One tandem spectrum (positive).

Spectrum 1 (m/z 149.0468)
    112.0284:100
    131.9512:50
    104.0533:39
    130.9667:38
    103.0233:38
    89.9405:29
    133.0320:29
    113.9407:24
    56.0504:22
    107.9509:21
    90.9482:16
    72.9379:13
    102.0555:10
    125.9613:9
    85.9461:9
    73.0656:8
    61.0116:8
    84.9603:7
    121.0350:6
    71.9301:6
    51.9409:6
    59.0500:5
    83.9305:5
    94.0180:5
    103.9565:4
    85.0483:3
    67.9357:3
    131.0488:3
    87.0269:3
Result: Low-mass fragments fit 73.0656 C4H9O+, 56.0504 C3H6N+. RT 1.1 min.

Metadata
Sample origin: Mus musculus
Acquired on: Q-Exactive
Study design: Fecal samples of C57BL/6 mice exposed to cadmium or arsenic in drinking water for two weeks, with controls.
Material: feces
Method: nanoLC Q-Exactive positive DDA
Medium: drinking water
Strain: C57BL/6
Time: 2 weeks exposure
Title: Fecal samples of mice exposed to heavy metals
